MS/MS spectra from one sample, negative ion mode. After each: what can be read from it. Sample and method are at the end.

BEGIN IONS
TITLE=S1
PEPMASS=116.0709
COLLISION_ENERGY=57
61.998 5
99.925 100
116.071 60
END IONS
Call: Ion formula C5H10NO2-; adduct and structure open. This scan alone may not settle the call. The spectrum may be mixed. Observed at 3.7 min.

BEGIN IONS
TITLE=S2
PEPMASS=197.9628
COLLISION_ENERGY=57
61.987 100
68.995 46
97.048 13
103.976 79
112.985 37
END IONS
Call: Reads as salt cluster ion (C2NO5F3Na-). Estimated probability 0.97. Observed at 3.7 min.

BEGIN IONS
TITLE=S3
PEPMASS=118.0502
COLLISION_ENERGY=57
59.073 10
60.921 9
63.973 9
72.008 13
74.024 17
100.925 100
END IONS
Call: Ion formula C4H8NO3-; adduct and structure open. This scan alone may not settle the call. The spectrum may be mixed. Observed at 3.7 min.

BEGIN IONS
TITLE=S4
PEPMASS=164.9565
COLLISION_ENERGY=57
78.958 89 CClO2- loss of CH3NaO3
96.969 100 CH2ClO3- loss of CHNaO2
104.931 9
121.029 9
END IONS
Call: Tentative composition C2H3ClNaO5-. This ion alone may not settle the call. Estimated probability 0.57. Observed at 3.7 min.

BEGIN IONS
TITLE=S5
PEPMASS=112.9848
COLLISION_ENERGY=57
68.995 100 CF3- loss of CO2
112.985 4 C2F3O2- (precursor)
END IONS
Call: Tentatively Trifluoroacetic acid, O=C(O)C(F)(F)F (C2HF3O2, [M-H]-). Class: Carboxylic acids and derivatives. Estimated probability 0.60. Observed at 3.7 min.
Ranked candidates for C2HF3O2 [M-H]-: Trifluoroacetic acid, O=C(O)C(F)(F)F (60%) | something else (40%)

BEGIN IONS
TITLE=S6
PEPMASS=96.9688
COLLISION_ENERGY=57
78.958 100 CClO2- loss of H2O
79.956 4
96.969 11 CH2ClO3- (precursor)
END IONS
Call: Tentative composition CH2ClO3-. This scan alone may not settle the call. Estimated probability 0.79. Observed at 3.7 min.

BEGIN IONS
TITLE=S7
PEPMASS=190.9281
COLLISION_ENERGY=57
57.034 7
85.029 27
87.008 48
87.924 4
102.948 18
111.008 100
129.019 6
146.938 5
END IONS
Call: Likely inorganic or metal-containing ion. This scan alone may not settle the call. Estimated probability 0.78. The spectrum may be mixed. Observed at 3.8 min.

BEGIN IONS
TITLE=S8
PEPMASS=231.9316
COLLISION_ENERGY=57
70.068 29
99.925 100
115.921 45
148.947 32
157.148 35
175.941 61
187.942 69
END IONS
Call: Likely inorganic or metal-containing ion. Estimated probability 0.65. Observed at 3.8 min.

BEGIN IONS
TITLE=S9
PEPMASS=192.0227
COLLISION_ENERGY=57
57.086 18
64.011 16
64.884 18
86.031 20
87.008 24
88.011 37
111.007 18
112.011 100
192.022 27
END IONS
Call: Ion formula C6H7O7-; adduct and structure open. What was isolated is the M+1 isotope of that ion. Observed at 3.8 min.

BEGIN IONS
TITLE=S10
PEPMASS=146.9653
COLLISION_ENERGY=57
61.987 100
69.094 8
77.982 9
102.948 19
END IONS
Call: Likely inorganic or metal-containing ion. Estimated probability 0.65. The spectrum may be mixed. Observed at 3.8 min.

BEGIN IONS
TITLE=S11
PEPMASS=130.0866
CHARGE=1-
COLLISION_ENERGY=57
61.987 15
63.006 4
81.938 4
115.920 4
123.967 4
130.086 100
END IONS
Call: Tentative composition C6H12NO2-. Observed at 3.8 min.

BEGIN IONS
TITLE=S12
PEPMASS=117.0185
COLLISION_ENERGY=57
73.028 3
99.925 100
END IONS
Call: Ion formula C4H5O4-; adduct and structure open. The spectrum may be mixed. Observed at 3.8 min.

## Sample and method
Acquired on: Thermo Q Exactive HF hybrid Orbitrap
Run details: run type: medium control; material: bacterial growth medium; medium: Brain Heart Infusion; dose: 20 µM; treatment: Mosapridecitrate
Data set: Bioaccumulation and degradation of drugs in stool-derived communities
